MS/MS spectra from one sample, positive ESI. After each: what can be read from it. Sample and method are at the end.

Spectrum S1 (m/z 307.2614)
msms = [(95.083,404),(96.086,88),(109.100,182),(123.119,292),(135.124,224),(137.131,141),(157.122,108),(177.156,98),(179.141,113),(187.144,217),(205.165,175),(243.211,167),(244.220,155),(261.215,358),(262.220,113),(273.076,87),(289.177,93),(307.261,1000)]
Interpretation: Composition C20H35O2+; not identified further. tR 431 s.

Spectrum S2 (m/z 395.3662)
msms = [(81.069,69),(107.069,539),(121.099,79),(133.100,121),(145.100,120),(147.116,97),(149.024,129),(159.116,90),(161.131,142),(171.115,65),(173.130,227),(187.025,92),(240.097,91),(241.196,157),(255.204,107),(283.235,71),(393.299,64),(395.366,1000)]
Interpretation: Ion formula probably C29H47+. tR 431 s.

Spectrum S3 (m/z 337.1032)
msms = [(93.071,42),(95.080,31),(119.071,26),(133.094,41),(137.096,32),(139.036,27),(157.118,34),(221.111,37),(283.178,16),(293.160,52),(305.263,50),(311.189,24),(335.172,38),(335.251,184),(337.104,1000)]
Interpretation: Composition C18H18NaO5+; not identified further. Another ion of the same compound would help confirm this. tR 430 s.

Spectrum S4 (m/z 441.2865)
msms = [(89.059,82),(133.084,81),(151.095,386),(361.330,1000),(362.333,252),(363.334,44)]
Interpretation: Tentatively 2-[2-(2-pentadecoxyethoxy)ethoxy]ethyl hydrogen sulfate, CCCCCCCCCCCCCCCOCCOCCOCCOS(=O)(=O)O or a related isomer (C21H44O7S, [M+H]+). Likely class: Organic sulfuric acids and derivatives. tR 435 s.
Chance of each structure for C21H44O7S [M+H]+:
- 63% 2-[2-(2-pentadecoxyethoxy)ethoxy]ethyl hydrogen sulfate, CCCCCCCCCCCCCCCOCCOCCOCCOS(=O)(=O)O
- 37% none of these
Assigned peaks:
- 89.059 = C4H9O2+
- 151.095 = C6H15O4+
- 361.330 = C21H45O4+ (loss of SO3)

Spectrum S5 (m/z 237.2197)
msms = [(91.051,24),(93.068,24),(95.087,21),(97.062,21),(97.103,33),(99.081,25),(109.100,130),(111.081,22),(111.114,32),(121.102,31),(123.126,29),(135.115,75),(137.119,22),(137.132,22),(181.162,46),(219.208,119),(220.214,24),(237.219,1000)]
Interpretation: Composition C16H29O+; not identified further. tR 435 s.

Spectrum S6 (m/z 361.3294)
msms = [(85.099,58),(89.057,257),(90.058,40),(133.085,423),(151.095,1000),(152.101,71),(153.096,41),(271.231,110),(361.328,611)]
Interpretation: Tentatively 2-[2-(2-pentadecoxyethoxy)ethoxy]ethanol, CCCCCCCCCCCCCCCOCCOCCOCCO or a related isomer (C21H44O4, [M+H]+). This scan alone may not settle the call. tR 436 s.
Chance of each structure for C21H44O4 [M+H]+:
- 62% 2-[2-(2-pentadecoxyethoxy)ethoxy]ethanol, CCCCCCCCCCCCCCCOCCOCCOCCO
- 3% 1-[2-[2-(2-heptoxyethoxy)ethoxy]ethoxy]octane, CCCCCCCCOCCOCCOCCOCCCCCCC
- 35% none of these
Assigned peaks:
- 151.095 = C6H15O4+
- 361.328 = C21H45O4+ (precursor)

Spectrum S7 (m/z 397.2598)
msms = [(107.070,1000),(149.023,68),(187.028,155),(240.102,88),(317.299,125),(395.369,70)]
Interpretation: Tentatively 2-(2-pentadecoxyethoxy)ethyl hydrogen sulfate, CCCCCCCCCCCCCCCOCCOCCOS(=O)(=O)O or a related isomer (C19H40O6S, [M+H]+). tR 428 s.
Chance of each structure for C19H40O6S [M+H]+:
- 56% 2-(2-pentadecoxyethoxy)ethyl hydrogen sulfate, CCCCCCCCCCCCCCCOCCOCCOS(=O)(=O)O
- 44% none of these
Assigned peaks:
- 107.070 = C4H11O3+
- 187.028 = C4H11O6S+

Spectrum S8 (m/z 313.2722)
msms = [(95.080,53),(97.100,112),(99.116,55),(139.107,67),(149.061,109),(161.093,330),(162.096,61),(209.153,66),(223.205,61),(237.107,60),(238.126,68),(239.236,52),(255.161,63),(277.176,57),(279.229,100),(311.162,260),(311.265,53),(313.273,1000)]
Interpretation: Ion formula probably C19H37O3+. This scan alone may not settle the call. tR 436 s.

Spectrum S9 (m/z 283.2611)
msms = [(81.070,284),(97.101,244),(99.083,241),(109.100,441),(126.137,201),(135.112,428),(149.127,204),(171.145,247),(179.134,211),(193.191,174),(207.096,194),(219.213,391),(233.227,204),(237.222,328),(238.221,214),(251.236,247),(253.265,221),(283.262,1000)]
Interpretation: Ion formula probably C18H35O2+. tR 427 s.

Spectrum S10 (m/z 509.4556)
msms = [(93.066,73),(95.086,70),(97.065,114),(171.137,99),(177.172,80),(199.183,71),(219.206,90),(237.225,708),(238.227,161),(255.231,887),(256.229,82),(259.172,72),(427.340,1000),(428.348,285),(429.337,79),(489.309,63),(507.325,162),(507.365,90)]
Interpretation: Ion formula probably C32H61O4+. Another ion of the same compound would help confirm this. Much of the strong signal is not assigned to this ion. tR 433 s.

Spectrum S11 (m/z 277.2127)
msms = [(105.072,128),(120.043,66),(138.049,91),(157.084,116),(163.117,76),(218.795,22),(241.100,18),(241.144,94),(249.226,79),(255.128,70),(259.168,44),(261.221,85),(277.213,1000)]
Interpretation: Ion formula probably C16H30NaO2+. This scan alone may not settle the call. tR 434 s.

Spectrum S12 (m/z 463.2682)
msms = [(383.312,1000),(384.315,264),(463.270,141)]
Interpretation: Likely 2-[2-(2-pentadecoxyethoxy)ethoxy]ethyl hydrogen sulfate, CCCCCCCCCCCCCCCOCCOCCOCCOS(=O)(=O)O or a close isomer (C21H44O7S, [M+Na]+). Likely class: Organic sulfuric acids and derivatives. tR 434 s.
Chance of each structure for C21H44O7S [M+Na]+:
- 71% 2-[2-(2-pentadecoxyethoxy)ethoxy]ethyl hydrogen sulfate, CCCCCCCCCCCCCCCOCCOCCOCCOS(=O)(=O)O
- 29% none of these
Assigned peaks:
- 383.312 = C21H44NaO4+ (loss of SO3)
- 463.270 = C21H44NaO7S+ (precursor)

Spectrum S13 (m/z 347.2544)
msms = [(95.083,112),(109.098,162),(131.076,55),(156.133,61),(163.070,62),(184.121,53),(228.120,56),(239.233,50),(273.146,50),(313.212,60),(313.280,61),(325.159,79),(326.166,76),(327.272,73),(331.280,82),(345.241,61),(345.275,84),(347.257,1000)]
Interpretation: Composition C20H36NaO3+; not identified further. Another ion of the same compound would help confirm this. tR 433 s.

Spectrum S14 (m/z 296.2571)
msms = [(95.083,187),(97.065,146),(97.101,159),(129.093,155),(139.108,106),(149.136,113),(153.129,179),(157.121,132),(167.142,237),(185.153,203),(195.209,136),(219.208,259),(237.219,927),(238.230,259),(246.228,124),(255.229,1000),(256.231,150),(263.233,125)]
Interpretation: Ion formula probably C18H34NO2+. This scan alone may not settle the call. tR 431 s.
Assigned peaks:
- 97.065 = C6H9O+ (loss of C12H25NO)
- 97.101 = C7H13+ (loss of C11H21NO2)
- 157.121 = C9H17O2+ (loss of C9H17N)
- 167.142 = C11H19O+ (loss of C7H15NO)
- 185.153 = C11H21O2+ (loss of C7H13N)
- 195.209 = C14H27+ (loss of C4H7NO2)
- 219.208 = C16H27+ (loss of C2H7NO2)
- 237.219 = C16H29O+ (loss of C2H5NO)
- 255.229 = C16H31O2+ (loss of C2H3N)

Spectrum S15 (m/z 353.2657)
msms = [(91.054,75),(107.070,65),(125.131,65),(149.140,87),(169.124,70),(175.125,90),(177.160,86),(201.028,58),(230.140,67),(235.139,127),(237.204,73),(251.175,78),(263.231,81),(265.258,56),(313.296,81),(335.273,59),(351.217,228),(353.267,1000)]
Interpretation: Composition C19H38NaO4+; not identified further. Another ion of the same compound would help confirm this. tR 430 s.

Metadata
Source: Homo sapiens
Instrument: maXis
Preparation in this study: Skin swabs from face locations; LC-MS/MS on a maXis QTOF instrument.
Run details: time: day 1, 0 hours after first use; treatment: Colgate facial cleanser; material: facial skin swab
Dataset: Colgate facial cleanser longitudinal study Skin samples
Keywords: Facial cleanser, skin, temporal
MassIVE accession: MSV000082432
